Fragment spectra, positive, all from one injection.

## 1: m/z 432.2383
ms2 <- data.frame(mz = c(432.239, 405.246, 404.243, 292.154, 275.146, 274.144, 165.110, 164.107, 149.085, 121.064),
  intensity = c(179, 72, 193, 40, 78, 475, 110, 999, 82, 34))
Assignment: Neutral losses: CO to 404.243. Small ions: 164.107 C10H14NO+. RT = 4.9 min

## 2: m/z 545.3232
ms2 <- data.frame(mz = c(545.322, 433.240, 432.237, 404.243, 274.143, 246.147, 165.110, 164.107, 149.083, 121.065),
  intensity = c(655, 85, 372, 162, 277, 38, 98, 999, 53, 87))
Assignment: Small ions: 164.107 C10H14NO+, 121.065 C8H9O+. RT = 5.1 min

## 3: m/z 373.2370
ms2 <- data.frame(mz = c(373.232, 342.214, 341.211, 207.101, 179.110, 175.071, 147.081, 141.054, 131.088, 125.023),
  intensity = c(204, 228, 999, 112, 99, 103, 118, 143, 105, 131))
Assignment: Neutral losses: CH4O to 341.211. RT = 5.2 min

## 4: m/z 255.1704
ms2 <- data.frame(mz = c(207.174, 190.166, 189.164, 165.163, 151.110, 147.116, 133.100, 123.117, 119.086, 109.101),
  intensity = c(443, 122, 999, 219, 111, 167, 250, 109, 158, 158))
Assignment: Small ions: 165.163 C12H21+, 133.100 C10H13+, 123.117 C9H15+, 119.086 C9H11+, 109.101 C8H13+. RT = 5.4 min

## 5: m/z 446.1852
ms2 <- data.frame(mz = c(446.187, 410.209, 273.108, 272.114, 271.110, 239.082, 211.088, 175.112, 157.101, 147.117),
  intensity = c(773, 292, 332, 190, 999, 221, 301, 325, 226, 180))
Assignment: Neutral losses: HCl to 410.209. Small ions: 157.101 C12H13+, 147.117 C11H15+. RT = 5.4 min

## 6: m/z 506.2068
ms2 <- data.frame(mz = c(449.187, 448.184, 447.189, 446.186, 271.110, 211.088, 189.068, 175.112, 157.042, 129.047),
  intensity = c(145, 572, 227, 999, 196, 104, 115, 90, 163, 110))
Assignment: Neutral losses: C2H4O2 to 446.186. RT = 5.7 min

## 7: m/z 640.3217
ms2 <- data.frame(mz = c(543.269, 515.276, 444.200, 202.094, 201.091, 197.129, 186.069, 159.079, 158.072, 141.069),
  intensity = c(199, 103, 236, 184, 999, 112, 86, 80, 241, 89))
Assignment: Ion formula probably C34H46N3O9+. Estimated probability 0.63. RT = 5.8 min.
Fragment ions: 543.269: C29H39N2O8+ (C5H7NO lost) | 201.091: C13H13O2+ | 197.129: C10H17N2O2+ | 159.079: C11H11O+ | 158.072: C11H10O+• | 141.069: C11H9+

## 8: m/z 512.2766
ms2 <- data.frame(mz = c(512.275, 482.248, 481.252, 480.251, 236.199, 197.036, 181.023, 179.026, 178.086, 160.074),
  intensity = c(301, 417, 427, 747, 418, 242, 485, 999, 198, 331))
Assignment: Neutral losses: CH4O to 480.251. RT = 5.8 min

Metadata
Organism: Cyanobacteria
Instrument: maXis
Study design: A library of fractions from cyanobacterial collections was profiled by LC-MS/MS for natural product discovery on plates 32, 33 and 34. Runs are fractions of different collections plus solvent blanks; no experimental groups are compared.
Dataset: Cyanobacteria Plate 32 33 34
